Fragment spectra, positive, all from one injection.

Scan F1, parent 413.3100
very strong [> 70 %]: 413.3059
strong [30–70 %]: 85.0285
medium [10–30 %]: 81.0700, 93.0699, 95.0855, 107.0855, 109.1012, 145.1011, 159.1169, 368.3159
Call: Low-mass fragments fit 159.1169 C12H15+, 145.1011 C11H13+, 109.1012 C8H13+, 107.0855 C8H11+, 95.0855 C7H11+, 93.0699 C7H9+, 85.0285 C4H5O2+, 81.0700 C6H9+. It comes off at 3.5 min.

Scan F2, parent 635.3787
very strong [> 70 %]: 125.0962 [C8H13O+], 227.1279 [C12H19O4+], 459.3443 [C29H47O4+]
strong [30–70 %]: 81.0701 [C6H9+], 95.0856 [C7H11+], 97.1012 [C7H13+], 103.0388 [C4H7O3+], 107.0855 [C8H11+], 121.1014 [C9H13+], 165.0909 [C10H13O2+]
Call: Best ion formula, uncertain: C35H55O10+. A better scan would help confirm this. It comes off at 3.4 min.

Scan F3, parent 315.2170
very strong [> 70 %]: 149.0598 [C9H9O2+]
strong [30–70 %]: 95.0855 [C7H11+]
medium [10–30 %]: 69.0702 [C5H9+], 81.0701 [C6H9+], 105.0335 [C7H5O+], 109.1012 [C8H13+], 121.1012 [C9H13+], 125.0597 [C7H9O2+], 279.1953 [C17H27O3+ (2 H2O lost)], 279.2312
Call: Ion C17H31O5+, likely [M+H]+ of C17H30O5; structure open. It comes off at 3.5 min.

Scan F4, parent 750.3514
very strong [> 70 %]: 95.0491 [C6H7O+], 253.1585 [C18H21O+]
strong [30–70 %]: 195.1168 [C15H15+], 211.1481 [C16H19+], 313.1791 [C20H25O3+]
medium [10–30 %]: 83.0493 [C5H7O+], 91.0542 [C7H7+], 129.0698 [C10H9+], 167.0856 [C13H11+], 169.1012 [C13H13+]
Call: Best ion formula, uncertain: C34H56NO17+. It comes off at 3.5 min.

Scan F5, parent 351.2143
very strong [> 70 %]: 351.2146 [C18H32NaO5+ (precursor)]
medium [10–30 %]: 81.0701 [C6H9+], 95.0855 [C7H11+]
weak [≤ 10 %]: 67.0546 [C5H7+], 93.0700 [C7H9+], 107.0855 [C8H11+], 109.1011 [C8H13+], 133.1012 [C10H13+], 147.1167 [C11H15+], 157.1012 [C12H13+]
Call: Best ion formula, uncertain: C18H32NaO5+. It comes off at 3.5 min.

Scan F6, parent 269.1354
very strong [> 70 %]: 269.1355 [C12H22NaO5+ (precursor)]
medium [10–30 %]: 67.0546 [C5H7+], 69.0702 [C5H9+], 81.0700 [C6H9+], 93.0699 [C7H9+], 95.0855 [C7H11+], 107.0856 [C8H11+], 109.1012 [C8H13+], 121.1011 [C9H13+], 135.1168 [C10H15+]
Call: Best ion formula, uncertain: C12H22NaO5+. This spectrum alone may not be enough to confirm it. It comes off at 3.4 min.

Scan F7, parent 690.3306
very strong [> 70 %]: 253.1586 [C18H21O+]
strong [30–70 %]: 95.0492 [C6H7O+], 169.1012 [C13H13+]
medium [10–30 %]: 67.0546 [C5H7+], 129.0698 [C10H9+], 131.0856 [C10H11+], 141.0698 [C11H9+], 195.1168 [C15H15+], 254.1619, 313.1790 [C20H25O3+]
Call: Ion C32H52NO15+, likely [M+NH4]+ of C32H48O15; structure open. It comes off at 3.5 min.

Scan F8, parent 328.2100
very strong [> 70 %]: 72.0811
strong [30–70 %]: 81.0700 [C6H9+], 93.0699 [C7H9+], 95.0855 [C7H11+], 99.0440 [C5H7O2+], 118.0862, 130.0498, 264.1953 [C16H26NO2+ (CH2O2 + H2O lost)], 265.2174, 293.2105
Call: Best ion formula, uncertain: C17H30NO5+. A better scan would help confirm this. It comes off at 3.5 min.

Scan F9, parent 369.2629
very strong [> 70 %]: 85.0285 [C4H5O2+]
medium [10–30 %]: 60.0812, 67.0546 [C5H7+], 81.0700 [C6H9+], 109.1012 [C8H13+], 229.1434 [C12H21O4+], 277.2157 [C18H29O2+ (CH9NaO3 lost)]
weak [≤ 10 %]: 93.0699 [C7H9+], 95.0855 [C7H11+], 107.0855 [C8H11+]
Call: Best ion formula, uncertain: C19H38NaO5+. It comes off at 3.5 min.

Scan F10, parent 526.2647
very strong [> 70 %]: 287.2002 [C19H27O2+]
strong [30–70 %]: 95.0855 [C7H11+], 141.0183 [C6H5O4+], 191.1066 [C12H15O2+], 205.1224 [C13H17O2+], 413.3059, 463.2330 [C25H35O8+ (CH5NO2 lost)]
medium [10–30 %]: 81.0701 [C6H9+], 107.0855 [C8H11+], 109.1012 [C8H13+]
Call: Best ion formula, uncertain: C26H40NO10+. It comes off at 3.5 min.

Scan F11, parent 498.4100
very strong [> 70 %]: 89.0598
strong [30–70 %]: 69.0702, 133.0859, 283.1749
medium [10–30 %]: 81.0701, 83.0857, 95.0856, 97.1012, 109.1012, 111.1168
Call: Low-mass fragments fit 111.1168 C8H15+, 109.1012 C8H13+, 97.1012 C7H13+, 95.0856 C7H11+, 89.0598 C4H9O2+, 83.0857 C6H11+, 81.0701 C6H9+, 69.0702 C5H9+. It comes off at 3.5 min.

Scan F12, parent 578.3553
very strong [> 70 %]: 83.0857 [C6H11+], 125.0961 [C8H13O+], 189.1120 [C9H17O4+], 227.1278 [C12H19O4+]
strong [30–70 %]: 59.0496 [C3H7O+], 97.1012 [C7H13+], 175.0967 [C8H15O4+], 213.1121 [C11H17O4+], 245.1378 [C12H21O5+], 373.2221 [C19H33O7+]
Call: Best ion formula, uncertain: C28H52NO11+. It comes off at 3.5 min.

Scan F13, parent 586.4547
very strong [> 70 %]: 89.0598 [C4H9O2+]
strong [30–70 %]: 69.0702 [C5H9+], 133.0859 [C6H13O3+]
medium [10–30 %]: 81.0701 [C6H9+], 83.0857 [C6H11+], 95.0856 [C7H11+], 97.1012 [C7H13+], 111.1168 [C8H15+], 177.1122 [C8H17O4+], 299.1385
Call: Tentatively CCCCCCCCCCCOCCOCCOCCOCCOCCOCCOCCOCCOCCO or a related isomer (C29H60O10, [M+NH4]+). It comes off at 3.5 min.
Structure candidates for C29H60O10 [M+NH4]+, most likely first: CCCCCCCCCCCC(O)COCCOCCOCCOCCOCCOCCOCCOCCO (in silico) (11%); CCCCCCCCCCCOCCOCCOCCOCCOCCOCCOCCOCCOCCO (5%); other (84%)

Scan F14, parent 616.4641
very strong [> 70 %]: 59.0496 [C3H7O+]
strong [30–70 %]: 117.0910 [C6H13O2+]
medium [10–30 %]: 175.1329 [C9H19O3+]
weak [≤ 10 %]: 57.0340 [C3H5O+], 60.0529, 99.0804, 115.0754 [C6H11O2+], 118.0942, 233.1747 [C12H25O4+], 339.2894
Call: [M+NH4]+ of C30H62O11, probably PPG (10), CC(O)COC(C)COC(C)COC(C)COC(C)COC(C)COC(C)COC(C)COC(C)COC(C)CO. It comes off at 3.5 min.
Structure candidates for C30H62O11 [M+NH4]+, most likely first: PPG (10), CC(O)COC(C)COC(C)COC(C)COC(C)COC(C)COC(C)COC(C)COC(C)COC(C)CO (81%); CC(O)COC(C)COC(C)COC(C)COC(C)COCC(C)OCC(C)OCC(C)OCC(C)OCC(C)O (6%); other (13%)

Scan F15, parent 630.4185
very strong [> 70 %]: 383.3310
strong [30–70 %]: 89.0598 [C4H9O2+], 109.1012 [C8H13+], 127.1117 [C8H15O+], 141.0182 [C6H5O4+], 345.1446, 365.3205, 384.3341
medium [10–30 %]: 81.0701 [C6H9+], 400.3294
Call: Ion C33H60NO10+, likely [M+NH4]+ of C33H56O10; structure open. It comes off at 3.4 min.

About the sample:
Organism or sample type: Homo sapiens
Mass spectrometer: Q Exactive
Time: day 9
Extract: ethanol-water (9:1)
Material: feces
Method: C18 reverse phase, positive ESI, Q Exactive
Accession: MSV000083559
